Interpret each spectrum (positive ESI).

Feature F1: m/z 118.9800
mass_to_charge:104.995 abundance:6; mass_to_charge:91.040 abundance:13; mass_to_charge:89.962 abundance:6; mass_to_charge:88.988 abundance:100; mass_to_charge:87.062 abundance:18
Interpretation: Likely inorganic or metal-containing ion. A better scan would help confirm this. (p = 0.78). Retention 725 s.

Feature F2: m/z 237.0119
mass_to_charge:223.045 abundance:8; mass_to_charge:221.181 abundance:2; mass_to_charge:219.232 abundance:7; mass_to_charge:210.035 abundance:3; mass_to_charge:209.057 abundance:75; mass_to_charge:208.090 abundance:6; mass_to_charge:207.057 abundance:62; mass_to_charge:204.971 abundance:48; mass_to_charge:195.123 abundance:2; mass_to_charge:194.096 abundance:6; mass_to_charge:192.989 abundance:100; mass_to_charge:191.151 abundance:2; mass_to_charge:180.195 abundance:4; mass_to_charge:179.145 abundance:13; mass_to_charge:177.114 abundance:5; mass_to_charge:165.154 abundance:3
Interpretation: Likely inorganic or metal-containing ion. A better scan would help confirm this. (p = 0.71). Retention 723 s.

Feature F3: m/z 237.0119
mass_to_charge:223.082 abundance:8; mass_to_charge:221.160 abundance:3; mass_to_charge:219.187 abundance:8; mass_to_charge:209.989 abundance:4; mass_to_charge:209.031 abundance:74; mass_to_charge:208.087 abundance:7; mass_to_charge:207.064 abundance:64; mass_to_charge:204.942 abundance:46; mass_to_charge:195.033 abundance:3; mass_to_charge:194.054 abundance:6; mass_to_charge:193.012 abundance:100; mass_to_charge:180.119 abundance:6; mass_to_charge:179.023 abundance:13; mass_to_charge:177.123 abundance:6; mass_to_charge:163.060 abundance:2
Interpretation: Likely inorganic or metal-containing ion. A better scan would help confirm this. (p = 0.78). Retention 721 s.

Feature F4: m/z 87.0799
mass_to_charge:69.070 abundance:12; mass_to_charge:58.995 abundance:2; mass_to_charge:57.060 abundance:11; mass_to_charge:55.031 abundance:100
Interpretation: Best ion formula, uncertain: C5H11O+. A better scan would help confirm this. Some main peaks are unassigned, so the spectrum may be mixed. Retention 727 s.

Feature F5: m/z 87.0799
mass_to_charge:69.082 abundance:16; mass_to_charge:57.062 abundance:13; mass_to_charge:55.054 abundance:100 ion:C4H7+
Interpretation: Composition C5H11O+; not identified further. A better scan would help confirm this. (p = 0.96). Retention 721 s.
Possible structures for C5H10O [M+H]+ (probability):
  Isovaleraldehyde, CC(C)CC=O: 0.22
  2-methylbutanal, CCC(C)C=O: 0.07
  2-Pentanone, CCCC(C)=O: 0.05
  3-Pentanone, CCC(=O)CC: 0.03
  none of these: 0.63

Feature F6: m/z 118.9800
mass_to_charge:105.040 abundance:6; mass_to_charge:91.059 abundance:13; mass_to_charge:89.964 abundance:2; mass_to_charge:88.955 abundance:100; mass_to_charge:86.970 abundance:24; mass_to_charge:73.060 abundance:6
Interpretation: Likely inorganic or metal-containing ion. A better scan would help confirm this. (p = 0.78). Retention 722 s.

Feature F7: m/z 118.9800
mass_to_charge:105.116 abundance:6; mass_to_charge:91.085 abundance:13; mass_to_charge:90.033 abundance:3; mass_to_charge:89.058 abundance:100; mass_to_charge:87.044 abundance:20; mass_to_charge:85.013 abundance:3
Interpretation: Likely inorganic or metal-containing ion. A better scan would help confirm this. (p = 0.78). Retention 726 s.

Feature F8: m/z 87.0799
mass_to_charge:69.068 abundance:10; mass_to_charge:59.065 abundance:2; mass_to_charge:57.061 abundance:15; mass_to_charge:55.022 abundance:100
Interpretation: Best ion formula, uncertain: C5H11O+. A better scan would help confirm this. Some main peaks are unassigned, so the spectrum may be mixed. Retention 726 s.

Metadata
Organism: Homo sapiens
MS platform: LTQ Orbitrap Velos (Thermo Scientific)
Preparation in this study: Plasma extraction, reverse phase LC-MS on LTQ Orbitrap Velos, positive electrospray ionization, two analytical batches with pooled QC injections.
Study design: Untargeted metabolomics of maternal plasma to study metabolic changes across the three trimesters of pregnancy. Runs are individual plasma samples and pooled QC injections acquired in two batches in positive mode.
Material: maternal plasma
Data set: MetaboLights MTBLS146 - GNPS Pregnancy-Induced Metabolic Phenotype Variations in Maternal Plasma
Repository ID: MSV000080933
